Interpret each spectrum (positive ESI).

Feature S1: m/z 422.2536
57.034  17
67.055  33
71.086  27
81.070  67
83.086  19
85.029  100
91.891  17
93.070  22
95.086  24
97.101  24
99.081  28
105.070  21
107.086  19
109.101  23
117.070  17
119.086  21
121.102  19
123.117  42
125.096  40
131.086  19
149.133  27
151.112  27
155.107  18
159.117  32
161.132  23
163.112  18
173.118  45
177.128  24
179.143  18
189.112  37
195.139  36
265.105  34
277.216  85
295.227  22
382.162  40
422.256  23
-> Ion formula probably C23H36NO6+. RT = 3.8 min.
Peak assignments: 422.256 = precursor; 295.227 = C18H31O3+; 277.216 = C18H29O2+; 195.139 = C12H19O2+; 189.112 = C9H17O4+; 179.143 = C12H19O+; 177.128 = C12H17O+; 173.118 = C9H17O3+; 163.112 = C11H15O+; 161.132 = C12H17+; 159.117 = C12H15+; 155.107 = C9H15O2+; 151.112 = C10H15O+; 149.133 = C11H17+; 131.086 = C10H11+; 125.096 = C8H13O+; 123.117 = C9H15+; 121.102 = C9H13+; 119.086 = C9H11+; 117.070 = C9H9+; 109.101 = C8H13+; 107.086 = C8H11+; 105.070 = C8H9+; 99.081 = C6H11O+; 97.101 = C7H13+; 95.086 = C7H11+; 93.070 = C7H9+; 85.029 = C4H5O2+; 83.086 = C6H11+; 81.070 = C6H9+; 71.086 = C5H11+; 67.055 = C5H7+; 57.034 = C3H5O+

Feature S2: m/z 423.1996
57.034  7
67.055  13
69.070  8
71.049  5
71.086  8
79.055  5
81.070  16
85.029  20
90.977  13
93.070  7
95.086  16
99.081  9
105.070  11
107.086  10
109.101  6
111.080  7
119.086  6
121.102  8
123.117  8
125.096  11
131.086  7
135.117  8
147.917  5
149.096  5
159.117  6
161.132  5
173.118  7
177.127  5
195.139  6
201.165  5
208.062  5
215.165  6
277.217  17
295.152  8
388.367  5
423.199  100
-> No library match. Ranked ion formulas (unconfirmed): C26H31O3S+ (94% of fragment height); C20H32NaO8+ (94% of fragment height). By mass alone: 173.118 C9H17O3+, 161.132 C12H17+, 159.117 C12H15+, 149.096 C10H13O+, 135.117 C10H15+, 131.086 C10H11+, 125.096 C8H13O+, 123.117 C9H15+, 121.102 C9H13+, 119.086 C9H11+, 111.080 C7H11O+, 109.101 C8H13+, 107.086 C8H11+, 105.070 C8H9+, 99.081 C6H11O+, 95.086 C7H11+, 93.070 C7H9+, 85.029 C4H5O2+, 81.070 C6H9+, 79.055 C6H7+, 71.086 C5H11+, 71.049 C4H7O+, 69.070 C5H9+, 67.055 C5H7+, 57.034 C3H5O+. RT = 3.8 min

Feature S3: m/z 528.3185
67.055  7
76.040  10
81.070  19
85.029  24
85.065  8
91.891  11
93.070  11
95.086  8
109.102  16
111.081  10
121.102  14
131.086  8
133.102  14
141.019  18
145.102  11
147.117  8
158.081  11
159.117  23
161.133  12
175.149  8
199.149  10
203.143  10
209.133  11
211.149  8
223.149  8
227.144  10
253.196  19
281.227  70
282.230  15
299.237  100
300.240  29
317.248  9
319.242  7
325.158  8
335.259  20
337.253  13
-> Likely formula C27H42O9 ([M+NH4]+, ion C27H46NO9+). Class: Steroids and steroid derivatives. RT = 3.8 min.
Peak assignments: 337.253 = C24H33O+; 335.259 = C21H35O3+; 319.242 = C24H31+; 317.248 = C21H33O2+; 299.237 = C21H31O+; 281.227 = C21H29+; 253.196 = C19H25+; 227.144 = C16H19O+; 223.149 = C17H19+; 211.149 = C16H19+; 209.133 = C16H17+; 203.143 = C14H19O+; 199.149 = C15H19+; 175.149 = C13H19+; 161.133 = C12H17+; 159.117 = C12H15+; 158.081 = C7H12NO3+; 147.117 = C11H15+; 145.102 = C11H13+; 141.019 = C6H5O4+; 133.102 = C10H13+; 131.086 = C10H11+; 121.102 = C9H13+; 111.081 = C7H11O+; 109.102 = C8H13+; 95.086 = C7H11+; 93.070 = C7H9+; 85.065 = C5H9O+; 85.029 = C4H5O2+; 81.070 = C6H9+; 67.055 = C5H7+

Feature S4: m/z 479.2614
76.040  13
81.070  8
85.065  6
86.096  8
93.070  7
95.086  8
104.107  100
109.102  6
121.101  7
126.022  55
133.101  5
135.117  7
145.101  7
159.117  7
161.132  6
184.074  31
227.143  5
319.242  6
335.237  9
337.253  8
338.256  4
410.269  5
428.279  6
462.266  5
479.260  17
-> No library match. Ranked ion formulas (unconfirmed): C22H43N2O5S2+ (93% of fragment height). By mass alone: 161.132 C12H17+, 159.117 C12H15+, 145.101 C11H13+, 135.117 C10H15+, 133.101 C10H13+, 121.101 C9H13+, 109.102 C8H13+, 104.107 C5H14NO+, 95.086 C7H11+, 93.070 C7H9+, 86.096 C5H12N+, 85.065 C5H9O+, 81.070 C6H9+, 76.040 C2H6NO2+. RT = 3.8 min

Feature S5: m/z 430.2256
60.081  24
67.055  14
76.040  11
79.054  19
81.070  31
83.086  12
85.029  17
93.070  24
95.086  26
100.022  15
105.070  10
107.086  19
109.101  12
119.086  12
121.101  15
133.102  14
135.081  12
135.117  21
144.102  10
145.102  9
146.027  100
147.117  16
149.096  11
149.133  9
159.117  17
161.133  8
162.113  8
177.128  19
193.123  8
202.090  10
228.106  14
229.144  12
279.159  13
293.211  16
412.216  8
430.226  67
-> Ion formula probably C21H36NO6S+. RT = 3.8 min.
Peak assignments: 430.226 = precursor; 412.216 = C21H34NO5S+ loss of H2O; 293.211 = C18H29O3+; 279.159 = C16H23O4+; 229.144 = C12H21O4+; 228.106 = C11H18NO2S+; 202.090 = C9H16NO2S+; 193.123 = C12H17O2+; 177.128 = C12H17O+; 162.113 = C7H16NO3+; 161.133 = C12H17+; 159.117 = C12H15+; 149.133 = C11H17+; 149.096 = C10H13O+; 147.117 = C11H15+; 146.027 = C5H8NO2S+; 145.102 = C11H13+; 144.102 = C7H14NO2+; 135.117 = C10H15+; 135.081 = C9H11O+; 133.102 = C10H13+; 121.101 = C9H13+; 119.086 = C9H11+; 109.101 = C8H13+; 107.086 = C8H11+; 105.070 = C8H9+; 100.022 = C4H6NS+; 95.086 = C7H11+; 93.070 = C7H9+; 85.029 = C4H5O2+; 83.086 = C6H11+; 81.070 = C6H9+; 79.054 = C6H7+; 76.040 = C2H6NO2+; 67.055 = C5H7+; 60.081 = C3H10N+

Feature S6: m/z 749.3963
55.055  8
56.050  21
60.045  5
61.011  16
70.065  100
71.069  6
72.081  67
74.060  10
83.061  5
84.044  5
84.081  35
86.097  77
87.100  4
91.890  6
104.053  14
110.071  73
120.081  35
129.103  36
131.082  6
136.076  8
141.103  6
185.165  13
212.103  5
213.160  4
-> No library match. Formula: undetermined. By mass alone: 141.103 C7H13N2O+, 136.076 C8H10NO+, 131.082 C5H11N2O2+, 129.103 C6H13N2O+, 120.081 C8H10N+, 110.071 C5H8N3+, 86.097 C5H12N+, 84.081 C5H10N+, 84.044 C4H6NO+, 83.061 C4H7N2+, 74.060 C3H8NO+, 72.081 C4H10N+, 70.065 C4H8N+, 56.050 C3H6N+, 55.055 C4H7+. RT = 3.9 min

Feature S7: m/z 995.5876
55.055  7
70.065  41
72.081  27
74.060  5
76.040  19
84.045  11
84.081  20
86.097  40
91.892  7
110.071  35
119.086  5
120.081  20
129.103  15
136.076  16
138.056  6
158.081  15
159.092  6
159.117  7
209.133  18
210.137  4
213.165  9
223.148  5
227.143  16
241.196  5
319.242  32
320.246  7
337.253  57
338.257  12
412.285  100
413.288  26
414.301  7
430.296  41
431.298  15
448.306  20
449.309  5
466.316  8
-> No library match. Formula: undetermined. By mass alone: 159.117 C12H15+, 159.092 C10H11N2+, 158.081 C7H12NO3+, 136.076 C8H10NO+, 129.103 C6H13N2O+, 120.081 C8H10N+, 110.071 C5H8N3+, 86.097 C5H12N+, 84.081 C5H10N+, 84.045 C4H6NO+, 76.040 C2H6NO2+, 72.081 C4H10N+, 70.065 C4H8N+, 55.055 C4H7+. RT = 3.9 min

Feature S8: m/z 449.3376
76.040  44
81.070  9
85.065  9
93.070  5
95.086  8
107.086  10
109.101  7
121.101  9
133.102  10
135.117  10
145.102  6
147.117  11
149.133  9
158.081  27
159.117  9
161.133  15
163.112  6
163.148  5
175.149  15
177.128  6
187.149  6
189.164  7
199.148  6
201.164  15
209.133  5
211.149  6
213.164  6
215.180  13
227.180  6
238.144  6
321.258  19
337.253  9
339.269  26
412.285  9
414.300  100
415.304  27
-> Ion formula probably C26H45N2O4+. RT = 4.0 min.
Peak assignments: 414.300 = C26H40NO3+ loss of H2O + NH3; 339.269 = C24H35O+; 337.253 = C24H33O+; 321.258 = C24H33+; 238.144 = C13H20NO3+; 227.180 = C17H23+; 215.180 = C16H23+; 213.164 = C16H21+; 211.149 = C16H19+; 209.133 = C16H17+; 201.164 = C15H21+; 199.148 = C15H19+; 189.164 = C14H21+; 187.149 = C14H19+; 177.128 = C12H17O+; 175.149 = C13H19+; 163.148 = C12H19+; 163.112 = C11H15O+; 161.133 = C12H17+; 159.117 = C12H15+; 158.081 = C7H12NO3+; 149.133 = C11H17+; 147.117 = C11H15+; 145.102 = C11H13+; 135.117 = C10H15+; 133.102 = C10H13+; 121.101 = C9H13+; 109.101 = C8H13+; 107.086 = C8H11+; 95.086 = C7H11+; 93.070 = C7H9+; 85.065 = C5H9O+; 81.070 = C6H9+; 76.040 = C2H6NO2+
Candidates for C26H41NO4 [M+NH4]+, with the chance of each: CC(CCC(=O)NCC(=O)O)C1CCC2C3CC=C4CC(O)CCC4(C)C3CCC12C 12%; none of these 88%

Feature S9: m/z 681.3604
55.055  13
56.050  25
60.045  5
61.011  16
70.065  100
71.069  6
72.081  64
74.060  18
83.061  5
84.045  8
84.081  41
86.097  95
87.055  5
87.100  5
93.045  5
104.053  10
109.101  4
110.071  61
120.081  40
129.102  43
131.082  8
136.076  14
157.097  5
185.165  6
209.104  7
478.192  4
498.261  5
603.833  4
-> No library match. Formula: undetermined. By mass alone: 157.097 C7H13N2O2+, 136.076 C8H10NO+, 131.082 C5H11N2O2+, 129.102 C6H13N2O+, 120.081 C8H10N+, 110.071 C5H8N3+, 86.097 C5H12N+, 84.081 C5H10N+, 84.045 C4H6NO+, 74.060 C3H8NO+, 72.081 C4H10N+, 70.065 C4H8N+, 56.050 C3H6N+, 55.055 C4H7+. RT = 4.0 min

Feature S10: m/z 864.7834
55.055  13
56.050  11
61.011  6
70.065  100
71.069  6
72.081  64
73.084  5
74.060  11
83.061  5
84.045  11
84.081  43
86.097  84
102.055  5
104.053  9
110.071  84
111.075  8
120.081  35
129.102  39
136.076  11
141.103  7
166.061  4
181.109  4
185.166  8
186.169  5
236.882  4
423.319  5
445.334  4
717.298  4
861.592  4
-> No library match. Formula: undetermined. By mass alone: 141.103 C7H13N2O+, 136.076 C8H10NO+, 129.102 C6H13N2O+, 120.081 C8H10N+, 110.071 C5H8N3+, 86.097 C5H12N+, 84.081 C5H10N+, 84.045 C4H6NO+, 74.060 C3H8NO+, 72.081 C4H10N+, 70.065 C4H8N+, 56.050 C3H6N+, 55.055 C4H7+. RT = 4.0 min

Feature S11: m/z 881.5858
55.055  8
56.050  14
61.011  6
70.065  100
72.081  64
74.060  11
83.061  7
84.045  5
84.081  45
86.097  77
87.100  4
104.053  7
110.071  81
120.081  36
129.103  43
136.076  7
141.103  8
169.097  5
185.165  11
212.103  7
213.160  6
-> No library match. Formula: undetermined. By mass alone: 169.097 C8H13N2O2+, 141.103 C7H13N2O+, 136.076 C8H10NO+, 129.103 C6H13N2O+, 120.081 C8H10N+, 110.071 C5H8N3+, 86.097 C5H12N+, 84.081 C5H10N+, 84.045 C4H6NO+, 83.061 C4H7N2+, 74.060 C3H8NO+, 72.081 C4H10N+, 70.065 C4H8N+, 56.050 C3H6N+, 55.055 C4H7+. RT = 4.0 min

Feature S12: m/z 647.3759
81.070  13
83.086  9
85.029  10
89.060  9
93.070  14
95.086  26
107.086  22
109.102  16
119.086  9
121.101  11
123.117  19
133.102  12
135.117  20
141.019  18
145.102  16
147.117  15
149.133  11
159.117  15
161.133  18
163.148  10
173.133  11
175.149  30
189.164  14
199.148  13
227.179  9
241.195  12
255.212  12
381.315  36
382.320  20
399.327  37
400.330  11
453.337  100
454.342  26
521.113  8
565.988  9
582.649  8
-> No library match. Ranked ion formulas (unconfirmed): C34H56NaO10+ (96% of fragment height). By mass alone: 173.133 C13H17+, 163.148 C12H19+, 161.133 C12H17+, 159.117 C12H15+, 149.133 C11H17+, 147.117 C11H15+, 141.019 C6H5O4+, 135.117 C10H15+, 123.117 C9H15+, 121.101 C9H13+, 119.086 C9H11+, 109.102 C8H13+, 107.086 C8H11+, 95.086 C7H11+, 93.070 C7H9+, 89.060 C4H9O2+, 85.029 C4H5O2+, 83.086 C6H11+, 81.070 C6H9+. RT = 4.1 min

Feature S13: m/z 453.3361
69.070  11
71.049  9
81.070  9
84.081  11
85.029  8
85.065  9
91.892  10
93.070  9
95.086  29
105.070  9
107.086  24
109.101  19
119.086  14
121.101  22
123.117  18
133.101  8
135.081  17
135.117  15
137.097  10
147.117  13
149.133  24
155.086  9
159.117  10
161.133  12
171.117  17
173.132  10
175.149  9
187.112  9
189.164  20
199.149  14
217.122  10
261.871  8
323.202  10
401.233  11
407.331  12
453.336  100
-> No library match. Formula: undetermined. Losses from the precursor: CH2O2 to 407.331. By mass alone: 173.132 C13H17+, 171.117 C13H15+, 161.133 C12H17+, 159.117 C12H15+, 155.086 C12H11+, 149.133 C11H17+, 147.117 C11H15+, 135.117 C10H15+, 135.081 C9H11O+, 133.101 C10H13+, 123.117 C9H15+, 121.101 C9H13+, 119.086 C9H11+, 109.101 C8H13+, 107.086 C8H11+, 105.070 C8H9+, 95.086 C7H11+, 93.070 C7H9+, 85.065 C5H9O+, 85.029 C4H5O2+, 84.081 C5H10N+, 81.070 C6H9+, 71.049 C4H7O+, 69.070 C5H9+. RT = 4.1 min

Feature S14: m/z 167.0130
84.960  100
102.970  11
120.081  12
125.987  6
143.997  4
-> Probably not a sample metabolite as such: calcium adduct ion, CaC5H7N2O2+. RT = 4.1 min

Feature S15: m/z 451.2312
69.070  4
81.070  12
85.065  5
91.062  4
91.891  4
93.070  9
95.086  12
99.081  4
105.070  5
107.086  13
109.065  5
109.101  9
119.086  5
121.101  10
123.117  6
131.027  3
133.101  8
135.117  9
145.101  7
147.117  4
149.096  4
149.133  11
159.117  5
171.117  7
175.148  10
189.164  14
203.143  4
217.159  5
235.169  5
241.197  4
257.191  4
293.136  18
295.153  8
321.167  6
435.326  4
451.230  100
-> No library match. Ranked ion formulas (unconfirmed): C22H36NaO8+ (100% of fragment height). By mass alone: 171.117 C13H15+, 159.117 C12H15+, 149.133 C11H17+, 149.096 C10H13O+, 147.117 C11H15+, 145.101 C11H13+, 135.117 C10H15+, 133.101 C10H13+, 123.117 C9H15+, 121.101 C9H13+, 119.086 C9H11+, 109.101 C8H13+, 109.065 C7H9O+, 107.086 C8H11+, 105.070 C8H9+, 99.081 C6H11O+, 95.086 C7H11+, 93.070 C7H9+, 85.065 C5H9O+, 81.070 C6H9+, 69.070 C5H9+. RT = 4.2 min

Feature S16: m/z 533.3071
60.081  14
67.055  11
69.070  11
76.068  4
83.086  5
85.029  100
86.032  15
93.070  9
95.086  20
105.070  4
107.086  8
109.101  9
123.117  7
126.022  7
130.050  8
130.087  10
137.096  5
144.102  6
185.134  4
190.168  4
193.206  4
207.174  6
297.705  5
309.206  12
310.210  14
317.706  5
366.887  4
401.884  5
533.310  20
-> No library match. Ranked ion formulas (unconfirmed): C25H45N2O10+ (84% of fragment height). By mass alone: 144.102 C7H14NO2+, 130.087 C6H12NO2+, 130.050 C5H8NO3+, 123.117 C9H15+, 109.101 C8H13+, 107.086 C8H11+, 95.086 C7H11+, 93.070 C7H9+, 85.029 C4H5O2+, 83.086 C6H11+, 69.070 C5H9+, 67.055 C5H7+, 60.081 C3H10N+. RT = 4.2 min

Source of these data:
Organism: Homo sapiens
Acquired on: Q Exactive
Study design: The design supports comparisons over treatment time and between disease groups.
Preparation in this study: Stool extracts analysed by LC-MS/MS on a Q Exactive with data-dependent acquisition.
This injection: time: week 1; clinical group: Crohn's disease; material: feces
Data set: Untargeted Metabolomics Samples UCSD
Tags: untargeted metabolomics, LCMS
Accession: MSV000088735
